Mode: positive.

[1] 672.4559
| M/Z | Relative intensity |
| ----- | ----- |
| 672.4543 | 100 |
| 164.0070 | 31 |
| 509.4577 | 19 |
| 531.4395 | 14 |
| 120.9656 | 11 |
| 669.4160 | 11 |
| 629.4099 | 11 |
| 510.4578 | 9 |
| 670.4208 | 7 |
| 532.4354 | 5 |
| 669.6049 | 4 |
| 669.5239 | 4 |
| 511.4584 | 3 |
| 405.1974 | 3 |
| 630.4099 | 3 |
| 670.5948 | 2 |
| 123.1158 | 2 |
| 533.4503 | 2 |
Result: C34H68NNaO8P+; most likely C34H68NO8P as [M+Na]+. No structure assigned. RT = 12.3 min

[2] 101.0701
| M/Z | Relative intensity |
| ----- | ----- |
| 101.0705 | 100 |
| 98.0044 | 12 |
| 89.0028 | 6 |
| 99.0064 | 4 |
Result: Tentative composition C4H9N2O+. A better scan would help confirm this. RT = 12.5 min

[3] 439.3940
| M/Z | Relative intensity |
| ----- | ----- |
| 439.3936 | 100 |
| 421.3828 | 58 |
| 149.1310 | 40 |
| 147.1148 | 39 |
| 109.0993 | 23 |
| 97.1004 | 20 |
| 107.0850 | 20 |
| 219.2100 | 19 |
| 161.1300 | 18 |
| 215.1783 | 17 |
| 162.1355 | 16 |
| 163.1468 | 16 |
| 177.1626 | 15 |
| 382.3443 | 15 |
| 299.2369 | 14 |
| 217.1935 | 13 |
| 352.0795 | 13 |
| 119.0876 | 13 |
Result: Composition C31H51O+; not identified further. A better scan would help confirm this. RT = 12.3 min

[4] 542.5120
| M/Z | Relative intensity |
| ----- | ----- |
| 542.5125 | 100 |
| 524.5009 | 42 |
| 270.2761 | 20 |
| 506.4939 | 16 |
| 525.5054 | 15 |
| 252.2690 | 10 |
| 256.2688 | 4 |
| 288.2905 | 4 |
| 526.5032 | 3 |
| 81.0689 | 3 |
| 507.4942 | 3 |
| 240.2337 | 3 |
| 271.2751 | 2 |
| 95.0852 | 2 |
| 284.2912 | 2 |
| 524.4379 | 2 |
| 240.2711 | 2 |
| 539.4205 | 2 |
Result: C33H68NO4+; most likely C33H67NO4 as [M+H]+. No structure assigned. Class: Sphingolipids. A better scan would help confirm this. Confidence 0.93. RT = 12.7 min.
Assigned peaks: 542.5125 precursor | 524.5009 C33H66NO3+ | 270.2761 C17H36NO+ | 95.0852 C7H11+ | 81.0689 C6H9+

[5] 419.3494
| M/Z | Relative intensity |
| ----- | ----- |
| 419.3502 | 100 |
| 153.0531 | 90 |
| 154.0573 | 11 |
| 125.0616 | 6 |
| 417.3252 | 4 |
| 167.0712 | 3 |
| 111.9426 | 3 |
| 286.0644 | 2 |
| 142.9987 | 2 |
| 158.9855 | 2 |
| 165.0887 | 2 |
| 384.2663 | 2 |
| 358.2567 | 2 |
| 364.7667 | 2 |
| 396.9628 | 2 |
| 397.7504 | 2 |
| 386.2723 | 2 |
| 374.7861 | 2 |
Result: Tentative composition C27H47O3+. A better scan would help confirm this. Confidence 0.72. RT = 12.5 min.
Assigned peaks: 419.3502 precursor | 153.0531 C8H9O3+

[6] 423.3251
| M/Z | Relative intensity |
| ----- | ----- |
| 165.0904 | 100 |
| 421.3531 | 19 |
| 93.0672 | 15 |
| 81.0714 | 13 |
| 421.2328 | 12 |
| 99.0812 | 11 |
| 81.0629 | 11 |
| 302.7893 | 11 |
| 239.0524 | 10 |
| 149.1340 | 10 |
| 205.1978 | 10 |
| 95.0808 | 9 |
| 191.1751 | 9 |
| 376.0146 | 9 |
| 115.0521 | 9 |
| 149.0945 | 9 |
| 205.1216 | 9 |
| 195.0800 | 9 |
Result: Tentative composition C29H43O2+. RT = 12.2 min

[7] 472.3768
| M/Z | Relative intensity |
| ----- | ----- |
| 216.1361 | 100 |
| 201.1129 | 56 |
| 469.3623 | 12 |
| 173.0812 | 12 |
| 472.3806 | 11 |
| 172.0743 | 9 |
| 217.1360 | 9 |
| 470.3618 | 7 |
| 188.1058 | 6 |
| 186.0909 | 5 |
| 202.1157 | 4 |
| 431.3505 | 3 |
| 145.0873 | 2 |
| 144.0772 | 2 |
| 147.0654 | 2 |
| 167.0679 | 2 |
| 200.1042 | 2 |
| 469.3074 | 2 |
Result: C30H50NO3+; most likely C30H49NO3 as [M+H]+. No structure assigned. Confidence 0.71. RT = 12.8 min.
Assigned peaks: 472.3806 precursor | 216.1361 C14H18NO+ | 201.1129 C13H15NO+• | 188.1058 C12H14NO+ | 186.0909 C12H12NO+ | 172.0743 C11H10NO+

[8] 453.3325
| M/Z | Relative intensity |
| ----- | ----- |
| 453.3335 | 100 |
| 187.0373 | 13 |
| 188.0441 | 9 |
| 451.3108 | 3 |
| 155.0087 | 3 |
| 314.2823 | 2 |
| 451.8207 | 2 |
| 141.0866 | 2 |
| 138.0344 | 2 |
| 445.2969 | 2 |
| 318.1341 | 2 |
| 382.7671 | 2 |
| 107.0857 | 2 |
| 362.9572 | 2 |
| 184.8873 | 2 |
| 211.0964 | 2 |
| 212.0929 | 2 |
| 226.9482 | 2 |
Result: Tentative composition C30H45O3+. A better scan would help confirm this. RT = 12.6 min

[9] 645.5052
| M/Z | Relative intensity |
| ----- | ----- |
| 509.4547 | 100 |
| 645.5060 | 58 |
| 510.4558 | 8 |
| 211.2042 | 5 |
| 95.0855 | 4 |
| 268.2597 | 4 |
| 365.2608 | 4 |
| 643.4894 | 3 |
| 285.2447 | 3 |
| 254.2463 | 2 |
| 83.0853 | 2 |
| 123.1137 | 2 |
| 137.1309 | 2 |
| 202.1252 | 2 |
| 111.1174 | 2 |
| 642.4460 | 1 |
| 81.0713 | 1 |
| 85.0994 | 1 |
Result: Tentative composition C40H69O6+. A better scan would help confirm this. Confidence 0.80. RT = 12.3 min.
Assigned peaks: 645.5060 precursor | 509.4547 C32H61O4+ | 211.2042 C14H27O+ | 95.0855 C7H11+

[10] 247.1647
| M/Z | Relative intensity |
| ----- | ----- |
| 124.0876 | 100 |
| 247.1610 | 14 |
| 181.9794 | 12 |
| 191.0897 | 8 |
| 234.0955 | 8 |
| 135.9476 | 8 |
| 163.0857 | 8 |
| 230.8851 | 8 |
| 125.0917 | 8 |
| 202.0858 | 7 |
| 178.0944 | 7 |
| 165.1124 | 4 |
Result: Tentative composition C12H19N6+. A better scan would help confirm this. RT = 12.5 min

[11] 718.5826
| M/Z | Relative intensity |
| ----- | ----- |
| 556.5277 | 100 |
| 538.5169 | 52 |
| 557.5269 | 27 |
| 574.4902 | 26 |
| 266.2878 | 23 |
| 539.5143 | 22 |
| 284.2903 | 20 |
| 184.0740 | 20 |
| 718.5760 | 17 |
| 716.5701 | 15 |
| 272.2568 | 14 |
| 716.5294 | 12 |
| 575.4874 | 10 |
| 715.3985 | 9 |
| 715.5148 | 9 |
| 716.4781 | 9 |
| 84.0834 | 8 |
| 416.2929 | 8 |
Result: Probably HexCer 34:0;O3, C40H79NO9, as [M+H]+. Confidence 0.81. RT = 12.6 min.
Assigned peaks: 718.5760 precursor | 575.4874 C33H67O7+ | 574.4902 C37H66O4+• | 557.5269 C38H69O2+ | 556.5277 C34H70NO4+ | 539.5143 C38H67O+ | 538.5169 C34H68NO3+ | 272.2568 C16H34NO2+ | 184.0740 C12H10NO+

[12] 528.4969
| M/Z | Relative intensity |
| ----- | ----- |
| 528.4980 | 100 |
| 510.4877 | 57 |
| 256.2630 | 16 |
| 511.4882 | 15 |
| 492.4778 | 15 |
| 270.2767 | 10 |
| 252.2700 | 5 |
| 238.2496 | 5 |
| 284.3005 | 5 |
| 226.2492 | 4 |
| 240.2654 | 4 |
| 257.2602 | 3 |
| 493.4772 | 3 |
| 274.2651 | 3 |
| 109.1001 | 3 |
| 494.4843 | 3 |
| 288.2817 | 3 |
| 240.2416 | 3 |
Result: Tentative composition C32H66NO4+. A better scan would help confirm this. Confidence 0.85. RT = 12.4 min.
Assigned peaks: 528.4980 precursor | 510.4877 C32H64NO3+ | 270.2767 C17H36NO+ | 256.2630 C16H34NO+ | 109.1001 C8H13+

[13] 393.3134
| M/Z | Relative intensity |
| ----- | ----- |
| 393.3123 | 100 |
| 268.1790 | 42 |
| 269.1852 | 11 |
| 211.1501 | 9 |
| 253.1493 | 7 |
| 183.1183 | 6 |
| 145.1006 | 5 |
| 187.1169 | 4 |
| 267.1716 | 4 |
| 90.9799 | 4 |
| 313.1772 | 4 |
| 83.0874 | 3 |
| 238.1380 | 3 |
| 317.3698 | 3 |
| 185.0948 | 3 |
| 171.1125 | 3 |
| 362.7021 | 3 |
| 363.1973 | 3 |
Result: Tentative composition C28H41O+. A better scan would help confirm this. Confidence 0.81. RT = 12.5 min.
Assigned peaks: 393.3123 precursor | 268.1790 C19H24O+• | 267.1716 C19H23O+ | 185.0948 C13H13O+ | 145.1006 C11H13+
Possible structures for C28H44O3 [M+H-2H2O]+ (probability): Ergosterol peroxide, CC(C)C(C)C=CC(C)C1CCC2C1(C)CCC1C23C=CC2(CC(O)CCC12C)OO3, p=30% | other, p=70%

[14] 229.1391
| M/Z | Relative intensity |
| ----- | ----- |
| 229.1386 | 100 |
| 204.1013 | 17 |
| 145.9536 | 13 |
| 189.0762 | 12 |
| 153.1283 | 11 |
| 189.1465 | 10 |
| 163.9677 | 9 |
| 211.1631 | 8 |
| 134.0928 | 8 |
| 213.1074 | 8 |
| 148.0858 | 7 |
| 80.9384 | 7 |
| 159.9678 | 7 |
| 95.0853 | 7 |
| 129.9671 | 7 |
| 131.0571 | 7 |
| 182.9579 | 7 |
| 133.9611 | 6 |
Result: Not annotated. RT = 12.5 min

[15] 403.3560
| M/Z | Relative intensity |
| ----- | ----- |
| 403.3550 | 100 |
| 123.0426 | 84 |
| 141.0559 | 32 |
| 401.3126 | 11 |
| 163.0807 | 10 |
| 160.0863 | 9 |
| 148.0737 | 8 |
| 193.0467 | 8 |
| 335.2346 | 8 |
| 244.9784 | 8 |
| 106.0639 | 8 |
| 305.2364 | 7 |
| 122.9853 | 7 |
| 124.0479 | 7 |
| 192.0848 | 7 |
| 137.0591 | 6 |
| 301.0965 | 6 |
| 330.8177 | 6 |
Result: Tentative composition C27H47O2+. Confidence 0.59. RT = 12.2 min.
Assigned peaks: 403.3550 precursor | 160.0863 C11H12O+• | 137.0591 C8H9O2+ | 123.0426 C7H7O2+
Possible structures for C27H46O2 [M+H]+ (probability): icosyl benzoate, CCCCCCCCCCCCCCCCCCCCOC(=O)c1ccccc1, p=20% | 2-octyldodecyl benzoate, CCCCCCCCCCC(CCCCCCCC)COC(=O)c1ccccc1, p=5% | other, p=75%

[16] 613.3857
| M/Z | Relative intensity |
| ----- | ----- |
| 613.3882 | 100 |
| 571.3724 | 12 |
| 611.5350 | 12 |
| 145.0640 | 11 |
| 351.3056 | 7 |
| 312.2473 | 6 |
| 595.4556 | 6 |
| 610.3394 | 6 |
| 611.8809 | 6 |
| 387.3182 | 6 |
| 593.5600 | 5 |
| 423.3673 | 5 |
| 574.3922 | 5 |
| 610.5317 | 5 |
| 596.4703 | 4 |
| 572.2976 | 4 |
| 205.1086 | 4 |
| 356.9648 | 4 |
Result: Precursor loses C2H2O to 571.3724. RT = 12.2 min

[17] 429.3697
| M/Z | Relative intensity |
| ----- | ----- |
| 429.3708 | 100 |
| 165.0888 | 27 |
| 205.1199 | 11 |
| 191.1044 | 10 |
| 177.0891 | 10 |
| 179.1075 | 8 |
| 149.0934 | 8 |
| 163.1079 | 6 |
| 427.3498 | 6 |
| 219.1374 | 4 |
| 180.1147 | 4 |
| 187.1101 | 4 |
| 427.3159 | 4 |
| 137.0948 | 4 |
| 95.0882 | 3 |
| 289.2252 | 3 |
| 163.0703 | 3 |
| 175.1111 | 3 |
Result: Composition C29H49O2+; not identified further. A better scan would help confirm this. RT = 12.7 min

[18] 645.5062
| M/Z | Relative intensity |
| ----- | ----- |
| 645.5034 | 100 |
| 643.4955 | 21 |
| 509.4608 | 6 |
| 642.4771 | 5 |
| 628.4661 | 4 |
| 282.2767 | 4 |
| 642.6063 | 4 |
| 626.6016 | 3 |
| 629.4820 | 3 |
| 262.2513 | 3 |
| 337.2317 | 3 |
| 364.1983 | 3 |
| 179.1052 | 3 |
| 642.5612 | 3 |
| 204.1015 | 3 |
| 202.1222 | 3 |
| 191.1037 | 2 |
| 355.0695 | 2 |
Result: Tentative composition C40H69O6+. A better scan would help confirm this. RT = 12.6 min

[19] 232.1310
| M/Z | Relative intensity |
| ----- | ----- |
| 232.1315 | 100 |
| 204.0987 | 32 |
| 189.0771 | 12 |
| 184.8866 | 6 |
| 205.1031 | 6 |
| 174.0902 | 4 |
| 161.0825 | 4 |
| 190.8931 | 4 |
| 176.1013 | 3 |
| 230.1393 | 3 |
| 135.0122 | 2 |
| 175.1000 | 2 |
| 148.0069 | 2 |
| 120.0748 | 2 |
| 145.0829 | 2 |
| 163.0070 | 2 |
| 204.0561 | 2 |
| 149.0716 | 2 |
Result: Composition C14H18NO2+; not identified further. A better scan would help confirm this. RT = 12.4 min

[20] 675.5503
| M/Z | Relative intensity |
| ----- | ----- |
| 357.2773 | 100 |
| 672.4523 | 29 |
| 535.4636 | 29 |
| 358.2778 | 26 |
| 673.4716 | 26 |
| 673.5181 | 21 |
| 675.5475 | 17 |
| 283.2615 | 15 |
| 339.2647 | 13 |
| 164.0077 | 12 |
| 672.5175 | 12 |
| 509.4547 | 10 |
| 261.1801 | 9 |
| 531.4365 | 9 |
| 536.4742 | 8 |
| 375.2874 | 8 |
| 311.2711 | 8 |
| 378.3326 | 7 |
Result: Tentative composition C42H75O6+. A better scan would help confirm this. RT = 12.5 min

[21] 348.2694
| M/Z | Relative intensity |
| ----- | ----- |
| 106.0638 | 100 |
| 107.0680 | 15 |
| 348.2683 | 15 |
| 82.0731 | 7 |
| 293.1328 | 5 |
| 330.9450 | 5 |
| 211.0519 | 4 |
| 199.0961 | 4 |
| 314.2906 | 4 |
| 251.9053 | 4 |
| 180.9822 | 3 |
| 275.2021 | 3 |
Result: Fragments with one fitting formula: 106.0638 C7H8N+. Candidate ion formulas, none certain: C25H34N+, score 0.16. RT = 12.4 min

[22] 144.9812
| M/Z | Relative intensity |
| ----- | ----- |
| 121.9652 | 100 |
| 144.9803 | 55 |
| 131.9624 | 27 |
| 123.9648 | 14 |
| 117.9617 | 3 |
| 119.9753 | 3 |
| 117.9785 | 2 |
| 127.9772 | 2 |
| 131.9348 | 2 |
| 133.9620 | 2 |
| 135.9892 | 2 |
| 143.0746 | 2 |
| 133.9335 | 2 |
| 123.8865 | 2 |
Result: Likely inorganic or metal-containing ion. Confidence 0.80. RT = 12.5 min

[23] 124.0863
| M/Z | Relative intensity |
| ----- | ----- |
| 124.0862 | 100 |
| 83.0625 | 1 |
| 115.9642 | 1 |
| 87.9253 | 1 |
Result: Composition C6H10N3+; not identified further. A better scan would help confirm this. RT = 12.3 min

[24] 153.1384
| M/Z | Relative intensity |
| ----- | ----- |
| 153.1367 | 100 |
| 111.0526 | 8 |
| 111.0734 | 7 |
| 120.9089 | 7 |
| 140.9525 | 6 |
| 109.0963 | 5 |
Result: Tentative composition C9H17N2+. A better scan would help confirm this. RT = 12.4 min

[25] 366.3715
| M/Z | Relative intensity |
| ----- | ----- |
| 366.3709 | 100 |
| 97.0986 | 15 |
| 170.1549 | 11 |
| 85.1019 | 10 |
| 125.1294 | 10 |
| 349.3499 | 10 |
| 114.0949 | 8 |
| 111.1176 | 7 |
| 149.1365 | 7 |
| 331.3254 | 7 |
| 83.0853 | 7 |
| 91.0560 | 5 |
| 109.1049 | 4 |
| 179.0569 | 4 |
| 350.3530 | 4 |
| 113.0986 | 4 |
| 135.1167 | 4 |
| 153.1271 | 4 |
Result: Tentative composition C24H48NO+. RT = 12.4 min

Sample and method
Organism: Mus musculus
Instrument: maXis
Study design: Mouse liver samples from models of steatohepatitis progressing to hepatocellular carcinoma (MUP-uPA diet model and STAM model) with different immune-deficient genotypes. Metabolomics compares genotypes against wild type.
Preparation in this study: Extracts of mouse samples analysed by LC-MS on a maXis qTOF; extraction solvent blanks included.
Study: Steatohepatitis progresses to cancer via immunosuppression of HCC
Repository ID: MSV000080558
